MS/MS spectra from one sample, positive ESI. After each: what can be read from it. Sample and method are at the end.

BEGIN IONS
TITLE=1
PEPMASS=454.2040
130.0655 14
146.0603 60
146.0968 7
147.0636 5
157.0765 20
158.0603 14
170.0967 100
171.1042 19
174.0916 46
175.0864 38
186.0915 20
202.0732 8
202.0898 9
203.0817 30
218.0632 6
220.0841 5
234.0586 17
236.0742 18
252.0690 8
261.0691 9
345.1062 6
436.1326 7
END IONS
Fragments with one fitting formula: 157.0765 C10H9N2+, 146.0968 C10H12N+, 130.0655 C9H8N+. Retention time: 17.5 min.

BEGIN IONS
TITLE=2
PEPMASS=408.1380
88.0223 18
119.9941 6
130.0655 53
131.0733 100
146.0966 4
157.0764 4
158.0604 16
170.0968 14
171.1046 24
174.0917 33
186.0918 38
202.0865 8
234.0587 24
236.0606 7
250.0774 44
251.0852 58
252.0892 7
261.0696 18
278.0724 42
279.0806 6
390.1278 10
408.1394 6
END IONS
Ion C22H22N3O3S+, likely [M+H]+ of C22H21N3O3S; structure open. Retention time: 17.5 min.
Peak formulas, by exact mass: 408.1394 precursor; 390.1278 C22H20N3O2S+ (loss of H2O); 261.0696 C13H13N2O2S+; 251.0852 C12H15N2O2S+; 250.0774 C12H14N2O2S+•; 234.0587 C12H12NO2S+; 202.0865 C12H12NO2+; 186.0918 C12H12NO+; 158.0604 C10H8NO+; 157.0764 C10H9N2+; 131.0733 C9H9N+•; 130.0655 C9H8N+; 88.0223 C3H6NS+

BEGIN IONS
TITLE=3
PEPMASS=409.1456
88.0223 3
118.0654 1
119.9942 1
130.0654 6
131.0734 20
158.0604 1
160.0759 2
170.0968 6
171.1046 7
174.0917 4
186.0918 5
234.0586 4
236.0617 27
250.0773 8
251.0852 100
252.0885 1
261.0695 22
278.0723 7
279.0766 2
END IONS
Fragments with one fitting formula: 130.0654 C9H8N+. Retention time: 17.5 min.

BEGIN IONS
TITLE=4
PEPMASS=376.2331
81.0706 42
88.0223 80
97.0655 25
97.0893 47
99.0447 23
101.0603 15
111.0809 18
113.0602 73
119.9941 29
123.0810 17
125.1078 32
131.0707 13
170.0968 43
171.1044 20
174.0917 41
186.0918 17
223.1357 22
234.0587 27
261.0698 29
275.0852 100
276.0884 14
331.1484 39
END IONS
Tentative composition C18H34NO7+. A better scan would help confirm this. Retention time: 17.5 min.
Peak formulas, by exact mass: 186.0918 C12H12NO+; 131.0707 C6H11O3+; 123.0810 C8H11O+; 113.0602 C6H9O2+; 111.0809 C7H11O+; 101.0603 C5H9O2+; 99.0447 C5H7O2+; 97.0655 C6H9O+; 81.0706 C6H9+

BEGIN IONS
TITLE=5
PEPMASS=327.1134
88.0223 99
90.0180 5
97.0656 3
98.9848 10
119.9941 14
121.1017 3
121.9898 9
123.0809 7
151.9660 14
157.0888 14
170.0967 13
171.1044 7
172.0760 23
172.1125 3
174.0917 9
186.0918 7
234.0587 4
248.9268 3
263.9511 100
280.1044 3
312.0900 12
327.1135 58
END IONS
Fragments with one fitting formula: 123.0809 C8H11O+. Retention time: 17.5 min.

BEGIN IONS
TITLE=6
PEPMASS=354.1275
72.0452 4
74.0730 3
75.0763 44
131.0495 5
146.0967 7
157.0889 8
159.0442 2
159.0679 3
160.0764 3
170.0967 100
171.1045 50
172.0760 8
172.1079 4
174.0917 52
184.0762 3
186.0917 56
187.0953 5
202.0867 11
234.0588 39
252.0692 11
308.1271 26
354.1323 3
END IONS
Ion C19H20N3O2S+, likely [M+H]+ of C19H19N3O2S; structure open. Retention time: 17.5 min.
Peak formulas, by exact mass: 354.1323 precursor; 234.0588 C12H12NO2S+; 202.0867 C12H12NO2+; 186.0917 C12H12NO+; 172.0760 C11H10NO+; 146.0967 C10H12N+; 131.0495 C9H7O+; 72.0452 C3H6NO+
Candidates for C19H19N3O2S [M+H]+, with the chance of each: CN(C)c1cccc2c(S(=O)(=O)NN=Cc3ccccc3)cccc12, p=22%; none of these, p=78%

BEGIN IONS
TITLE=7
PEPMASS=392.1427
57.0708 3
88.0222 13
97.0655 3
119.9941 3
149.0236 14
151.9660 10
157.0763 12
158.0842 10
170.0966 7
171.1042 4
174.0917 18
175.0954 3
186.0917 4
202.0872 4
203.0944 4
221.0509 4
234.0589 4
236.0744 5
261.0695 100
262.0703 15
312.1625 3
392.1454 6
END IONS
Fragments with one fitting formula: 157.0763 C10H9N2+. Tentative formulas, best first: C22H22N3O2S+ 0.38. Retention time: 17.5 min.

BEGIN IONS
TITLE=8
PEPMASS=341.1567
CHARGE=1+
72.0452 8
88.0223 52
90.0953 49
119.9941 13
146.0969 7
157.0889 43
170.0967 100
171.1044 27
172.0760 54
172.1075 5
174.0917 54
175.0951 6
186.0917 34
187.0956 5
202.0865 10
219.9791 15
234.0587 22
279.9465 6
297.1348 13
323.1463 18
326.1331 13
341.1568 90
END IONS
Losses from the precursor: H2O to 323.1463. Fragments with one fitting formula: 72.0452 C3H6NO+. Retention time: 17.5 min.

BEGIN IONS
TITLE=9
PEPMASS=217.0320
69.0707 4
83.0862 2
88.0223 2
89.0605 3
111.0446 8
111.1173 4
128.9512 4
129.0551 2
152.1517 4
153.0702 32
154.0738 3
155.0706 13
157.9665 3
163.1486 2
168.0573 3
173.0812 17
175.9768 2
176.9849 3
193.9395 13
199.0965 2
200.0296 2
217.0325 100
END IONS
Tentative composition C12H9O2S+. Retention time: 17.6 min.

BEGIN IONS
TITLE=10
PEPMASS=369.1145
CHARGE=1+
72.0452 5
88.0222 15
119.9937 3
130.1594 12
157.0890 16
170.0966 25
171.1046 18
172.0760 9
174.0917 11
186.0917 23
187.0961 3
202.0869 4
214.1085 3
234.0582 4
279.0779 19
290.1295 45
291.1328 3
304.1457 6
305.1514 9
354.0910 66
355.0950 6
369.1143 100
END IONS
Fragments with one fitting formula: 130.1594 C8H20N+, 72.0452 C3H6NO+. Retention time: 17.5 min.

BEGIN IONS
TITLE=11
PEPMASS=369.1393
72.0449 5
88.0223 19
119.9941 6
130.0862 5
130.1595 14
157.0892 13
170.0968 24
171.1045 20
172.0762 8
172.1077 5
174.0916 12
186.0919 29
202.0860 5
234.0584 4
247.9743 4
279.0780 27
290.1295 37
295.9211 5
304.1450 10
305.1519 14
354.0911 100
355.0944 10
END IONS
Fragments with one fitting formula: 130.1595 C8H20N+. Retention time: 17.5 min.

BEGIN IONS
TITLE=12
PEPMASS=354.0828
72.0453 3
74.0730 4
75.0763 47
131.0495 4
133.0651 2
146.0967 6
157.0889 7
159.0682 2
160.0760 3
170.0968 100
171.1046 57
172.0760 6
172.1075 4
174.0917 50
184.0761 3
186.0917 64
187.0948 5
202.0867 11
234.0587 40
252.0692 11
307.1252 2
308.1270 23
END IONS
Tentative formulas, best first: C16H20NO4S2+ 0.62. If right, neutral C16H19NO4S2, [M+H]+. If C16H20NO4S2+: main product ions: 252.0692 C12H14NO3S+, 234.0587 C12H12NO2S+, 202.0867 C12H12NO2+, 186.0917 C12H12NO+, 172.0760 C11H10NO+, 146.0967 C10H12N+, 131.0495 C9H7O+. Retention time: 17.5 min.

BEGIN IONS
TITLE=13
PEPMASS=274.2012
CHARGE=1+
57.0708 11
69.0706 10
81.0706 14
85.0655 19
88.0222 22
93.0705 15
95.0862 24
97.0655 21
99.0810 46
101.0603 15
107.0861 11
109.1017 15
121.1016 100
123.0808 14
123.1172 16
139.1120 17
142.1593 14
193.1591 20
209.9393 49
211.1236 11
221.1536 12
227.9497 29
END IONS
Tentative composition C14H28NO4+. Retention time: 17.5 min.
Peak formulas, by exact mass: 193.1591 C13H21O+ (loss of CH7NO3); 142.1593 C9H20N+; 139.1120 C9H15O+; 123.1172 C9H15+; 123.0808 C8H11O+; 121.1016 C9H13+; 109.1017 C8H13+; 107.0861 C8H11+; 101.0603 C5H9O2+; 99.0810 C6H11O+; 97.0655 C6H9O+; 95.0862 C7H11+; 93.0705 C7H9+; 85.0655 C5H9O+; 81.0706 C6H9+; 69.0706 C5H9+; 57.0708 C4H9+

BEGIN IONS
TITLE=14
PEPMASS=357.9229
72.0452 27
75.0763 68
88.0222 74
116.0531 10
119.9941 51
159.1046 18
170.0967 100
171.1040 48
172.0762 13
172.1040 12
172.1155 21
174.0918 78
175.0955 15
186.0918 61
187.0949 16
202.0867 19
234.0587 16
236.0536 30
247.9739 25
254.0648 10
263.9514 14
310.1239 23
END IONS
Fragments with one fitting formula: 72.0452 C3H6NO+. Retention time: 17.5 min.

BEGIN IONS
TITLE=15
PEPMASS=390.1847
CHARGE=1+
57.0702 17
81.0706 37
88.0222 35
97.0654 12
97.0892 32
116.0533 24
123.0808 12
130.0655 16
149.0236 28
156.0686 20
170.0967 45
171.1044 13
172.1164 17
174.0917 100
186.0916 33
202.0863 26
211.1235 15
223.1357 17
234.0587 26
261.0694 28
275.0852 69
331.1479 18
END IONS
Fragments with one fitting formula: 130.0655 C9H8N+, 123.0808 C8H11O+, 97.0654 C6H9O+, 81.0706 C6H9+, 57.0702 C4H9+. Often a marker: 130.0655 (indole methylene); isomers are possible. Tentative formulas, best first: C20H28N3O3S+ 0.44. Retention time: 17.5 min.

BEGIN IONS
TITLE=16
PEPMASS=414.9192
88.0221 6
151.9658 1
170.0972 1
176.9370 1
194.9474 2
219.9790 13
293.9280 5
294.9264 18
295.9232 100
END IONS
Reads as inorganic or metal-containing ion. Retention time: 17.5 min.

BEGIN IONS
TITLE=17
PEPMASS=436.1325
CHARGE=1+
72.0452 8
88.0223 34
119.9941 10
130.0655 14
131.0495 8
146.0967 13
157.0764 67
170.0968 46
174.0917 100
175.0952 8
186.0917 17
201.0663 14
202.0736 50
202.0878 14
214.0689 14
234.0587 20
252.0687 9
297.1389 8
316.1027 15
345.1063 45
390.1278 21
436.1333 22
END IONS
Losses from the precursor: CH2O2 to 390.1278. Fragments with one fitting formula: 157.0764 C10H9N2+, 146.0967 C10H12N+, 130.0655 C9H8N+, 72.0452 C3H6NO+. Tentative formulas, best first: C15H26N5O6S2+ 0.09. Retention time: 17.5 min.

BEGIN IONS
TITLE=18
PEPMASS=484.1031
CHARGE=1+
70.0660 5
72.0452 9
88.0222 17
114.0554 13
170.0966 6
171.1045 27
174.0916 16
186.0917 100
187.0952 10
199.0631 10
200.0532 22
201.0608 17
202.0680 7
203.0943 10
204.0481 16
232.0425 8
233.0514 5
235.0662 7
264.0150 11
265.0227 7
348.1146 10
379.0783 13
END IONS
Fragments with one fitting formula: 114.0554 C5H8NO2+, 72.0452 C3H6NO+. Retention time: 17.5 min.

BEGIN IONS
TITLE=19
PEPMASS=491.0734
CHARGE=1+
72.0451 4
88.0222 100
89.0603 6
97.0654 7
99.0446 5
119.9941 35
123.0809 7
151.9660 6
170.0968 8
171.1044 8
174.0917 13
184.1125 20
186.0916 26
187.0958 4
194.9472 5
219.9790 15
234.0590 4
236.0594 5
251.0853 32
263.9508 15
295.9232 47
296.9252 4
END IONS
Fragments with one fitting formula: 123.0809 C8H11O+, 97.0654 C6H9O+, 89.0603 C4H9O2+. Retention time: 17.5 min.

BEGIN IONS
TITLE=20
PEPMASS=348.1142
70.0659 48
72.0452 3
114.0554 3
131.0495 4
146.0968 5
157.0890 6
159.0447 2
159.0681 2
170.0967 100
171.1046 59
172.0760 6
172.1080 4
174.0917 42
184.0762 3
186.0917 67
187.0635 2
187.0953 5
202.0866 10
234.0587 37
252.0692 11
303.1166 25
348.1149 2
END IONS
Fragments with one fitting formula: 70.0659 C4H8N+. Often a marker: 70.0659 (proline immonium); isomers are possible. Retention time: 17.5 min.

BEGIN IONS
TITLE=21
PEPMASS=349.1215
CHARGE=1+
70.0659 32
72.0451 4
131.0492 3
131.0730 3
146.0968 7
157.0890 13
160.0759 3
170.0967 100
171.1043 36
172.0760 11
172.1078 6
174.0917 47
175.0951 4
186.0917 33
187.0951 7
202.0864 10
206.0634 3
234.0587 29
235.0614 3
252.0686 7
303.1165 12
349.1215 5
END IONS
Tentatively CN(C)c1cccc2c(S(=O)(=O)N3CCCC3C(=O)O)cccc12 or a related isomer (C17H20N2O4S, [M+H]+). Likely class: Naphthalenes. Retention time: 17.5 min.
Peak formulas, by exact mass: 349.1215 precursor; 303.1165 C16H19N2O2S+ (loss of CH2O2); 234.0587 C12H12NO2S+; 202.0864 C12H12NO2+; 186.0917 C12H12NO+; 172.0760 C11H10NO+; 157.0890 C11H11N+•; 146.0968 C10H12N+; 70.0659 C4H8N+
Candidates for C17H20N2O4S [M+H]+, with the chance of each: CN(C)c1cccc2c(S(=O)(=O)N3CCCC3C(=O)O)cccc12, p=37%; none of these, p=63%

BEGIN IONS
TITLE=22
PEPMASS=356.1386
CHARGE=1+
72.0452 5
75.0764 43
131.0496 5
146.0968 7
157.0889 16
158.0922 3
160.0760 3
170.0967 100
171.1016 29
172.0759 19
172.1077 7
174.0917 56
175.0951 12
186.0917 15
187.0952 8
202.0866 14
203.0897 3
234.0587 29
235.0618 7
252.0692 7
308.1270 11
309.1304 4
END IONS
Fragments with one fitting formula: 146.0968 C10H12N+. Retention time: 17.5 min.

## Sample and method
Source given for the study: environmental samples
Method: amino acid targeted analysis
Material: fracking fluid
Title: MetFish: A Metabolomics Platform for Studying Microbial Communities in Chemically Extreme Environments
